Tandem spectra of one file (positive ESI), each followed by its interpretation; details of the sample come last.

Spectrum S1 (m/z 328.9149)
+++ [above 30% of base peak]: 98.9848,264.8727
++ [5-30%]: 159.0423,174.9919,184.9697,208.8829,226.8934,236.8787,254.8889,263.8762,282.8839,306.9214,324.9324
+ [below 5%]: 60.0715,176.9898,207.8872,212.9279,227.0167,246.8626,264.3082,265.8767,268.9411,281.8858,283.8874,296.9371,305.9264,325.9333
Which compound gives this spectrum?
Reads as inorganic or metal-containing ion. The spectrum may be mixed. Elutes at 14.8 min. CE 30.

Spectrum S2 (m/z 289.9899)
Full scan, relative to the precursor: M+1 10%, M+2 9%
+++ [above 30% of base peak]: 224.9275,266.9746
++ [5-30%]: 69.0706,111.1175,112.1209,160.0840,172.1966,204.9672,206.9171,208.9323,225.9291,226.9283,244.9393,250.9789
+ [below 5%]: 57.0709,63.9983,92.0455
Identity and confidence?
Reads as inorganic or metal-containing ion. Elutes at 15.0 min. CE 30.

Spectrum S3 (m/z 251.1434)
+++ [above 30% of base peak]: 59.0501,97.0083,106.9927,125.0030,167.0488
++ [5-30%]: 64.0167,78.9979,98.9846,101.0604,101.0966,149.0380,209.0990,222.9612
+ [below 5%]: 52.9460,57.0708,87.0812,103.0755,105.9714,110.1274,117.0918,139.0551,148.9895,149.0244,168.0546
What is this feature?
Unknown. The spectrum may be mixed. Elutes at 15.3 min. CE 30.

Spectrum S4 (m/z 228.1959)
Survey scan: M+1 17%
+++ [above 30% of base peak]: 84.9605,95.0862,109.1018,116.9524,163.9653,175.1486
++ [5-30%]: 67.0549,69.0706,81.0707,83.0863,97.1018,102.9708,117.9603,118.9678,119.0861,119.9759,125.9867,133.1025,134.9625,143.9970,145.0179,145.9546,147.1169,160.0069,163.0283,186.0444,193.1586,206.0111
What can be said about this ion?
Ion formula C13H26NO2+; adduct and structure open. Some main peaks are unassigned, so the spectrum may be mixed. Elutes at 15.4 min. CE 30.

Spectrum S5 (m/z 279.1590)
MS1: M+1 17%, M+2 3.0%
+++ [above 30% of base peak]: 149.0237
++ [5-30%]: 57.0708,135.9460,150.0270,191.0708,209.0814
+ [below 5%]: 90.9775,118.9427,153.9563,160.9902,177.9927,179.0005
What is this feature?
Ion C16H23O4+, likely [M+H]+ of C16H22O4; structure open. Likely class: Benzene and substituted derivatives. A better scan would help confirm this. Elutes at 15.4 min. CE 30.
Ranked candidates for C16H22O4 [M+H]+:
- Dibutyl phthalate, CCCCOC(=O)c1ccccc1C(=O)OCCCC 30%
- Diisobutyl phthalate, CC(C)COC(=O)c1ccccc1C(=O)OCC(C)C 8%
- something else 62%
Annotated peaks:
- 57.0708: C4H9+
- 149.0237: C8H5O3+
- 191.0708: C11H11O3+ loss of C5H12O
- 209.0814: C11H13O4+ loss of C5H10

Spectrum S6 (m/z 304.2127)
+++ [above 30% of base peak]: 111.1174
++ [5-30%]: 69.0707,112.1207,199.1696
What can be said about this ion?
Candidate ion formulas, none certain: C15H30NO5+ (score 0.35, explains 50%). The spectrum may be mixed. Elutes at 15.5 min. CE 30.

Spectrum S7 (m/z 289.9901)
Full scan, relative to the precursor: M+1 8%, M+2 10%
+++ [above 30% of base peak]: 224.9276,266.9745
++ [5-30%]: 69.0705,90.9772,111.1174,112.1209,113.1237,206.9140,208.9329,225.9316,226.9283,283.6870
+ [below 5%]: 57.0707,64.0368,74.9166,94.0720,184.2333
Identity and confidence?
Reads as inorganic or metal-containing ion. Elutes at 15.6 min. CE 30.

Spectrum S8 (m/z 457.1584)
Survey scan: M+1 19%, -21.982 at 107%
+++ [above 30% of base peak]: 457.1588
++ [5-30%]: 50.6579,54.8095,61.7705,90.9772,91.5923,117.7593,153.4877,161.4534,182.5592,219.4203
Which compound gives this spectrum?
Ion formula C21H26N2NaO8+; adduct and structure open. This ion alone may not settle the call. Elutes at 15.7 min. CE 30.

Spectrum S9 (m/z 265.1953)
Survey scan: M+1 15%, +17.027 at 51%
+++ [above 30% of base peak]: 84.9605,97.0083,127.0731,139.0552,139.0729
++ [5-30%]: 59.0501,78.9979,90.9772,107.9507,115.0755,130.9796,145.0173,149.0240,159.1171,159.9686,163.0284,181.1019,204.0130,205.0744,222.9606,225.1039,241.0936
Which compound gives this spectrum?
Unassigned. Elutes at 16.1 min. CE 30.

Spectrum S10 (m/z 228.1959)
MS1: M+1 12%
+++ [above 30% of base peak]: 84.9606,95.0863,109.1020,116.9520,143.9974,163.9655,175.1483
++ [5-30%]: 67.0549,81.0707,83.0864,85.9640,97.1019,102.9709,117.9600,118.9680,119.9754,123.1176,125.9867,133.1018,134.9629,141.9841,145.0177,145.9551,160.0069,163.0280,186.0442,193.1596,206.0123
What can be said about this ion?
Best ion formula, uncertain: C13H26NO2+. The call may need more than this one scan. Some main peaks are unassigned, so the spectrum may be mixed. Elutes at 16.5 min. CE 30.

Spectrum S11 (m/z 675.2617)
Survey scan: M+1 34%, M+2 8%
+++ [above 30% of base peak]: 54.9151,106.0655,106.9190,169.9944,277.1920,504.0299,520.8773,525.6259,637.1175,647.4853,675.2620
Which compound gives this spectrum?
Best ion formula, uncertain: C33H50KO8P2+. This ion alone may not settle the call. Some main peaks are unassigned, so the spectrum may be mixed. Elutes at 16.5 min. CE 30.

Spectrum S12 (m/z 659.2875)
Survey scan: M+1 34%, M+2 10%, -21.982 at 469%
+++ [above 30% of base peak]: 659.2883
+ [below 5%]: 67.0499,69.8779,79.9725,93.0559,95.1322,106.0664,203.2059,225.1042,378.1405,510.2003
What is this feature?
Best ion formula, uncertain: C33H50NaO8P2+. This ion alone may not settle the call. Elutes at 16.5 min. CE 30.

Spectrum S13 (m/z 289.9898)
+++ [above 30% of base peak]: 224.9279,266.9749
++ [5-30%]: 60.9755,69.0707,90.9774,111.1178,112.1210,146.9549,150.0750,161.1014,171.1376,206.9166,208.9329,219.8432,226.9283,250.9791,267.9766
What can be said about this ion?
Reads as inorganic or metal-containing ion. Elutes at 16.5 min. CE 30.

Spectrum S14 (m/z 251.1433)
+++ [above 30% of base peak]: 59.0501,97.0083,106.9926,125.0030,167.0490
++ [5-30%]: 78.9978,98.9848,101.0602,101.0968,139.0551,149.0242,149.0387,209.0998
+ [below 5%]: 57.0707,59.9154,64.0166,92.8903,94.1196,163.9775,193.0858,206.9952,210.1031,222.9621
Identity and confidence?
Unassigned. Elutes at 16.7 min. CE 30.

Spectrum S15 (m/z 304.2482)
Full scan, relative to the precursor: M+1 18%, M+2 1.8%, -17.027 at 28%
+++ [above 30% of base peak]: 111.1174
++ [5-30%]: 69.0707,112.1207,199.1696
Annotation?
Likely 2,2,4-Trimethyl-1,3-pentadienol diisobutyrate, CC(C)C(=O)OCC(C)(C)C(OC(=O)C(C)C)C(C)C (C16H30O4, [M+NH4]+). Likely class: Carboxylic acids and derivatives. Elutes at 17.0 min. CE 30.
Ranked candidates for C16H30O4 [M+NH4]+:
- 2,2,4-Trimethyl-1,3-pentadienol diisobutyrate, CC(C)C(=O)OCC(C)(C)C(OC(=O)C(C)C)C(C)C 87%
- (3-butanoyloxy-2,2,4-trimethylpentyl) butanoate, CCCC(=O)OCC(C)(C)C(OC(=O)CCC)C(C)C 4%
- something else 9%
Annotated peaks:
- 69.0707: C5H9+
- 111.1174: C8H15+
- 199.1696: C12H23O2+

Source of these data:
Source given for the study: Reticulitermes speratus
Mass spectrometer: Q Exactive
Sample: isolate: SQMC_MT552; sex: female; organism: Reticulitermes speratus; tissue: Secondary queen midgut content
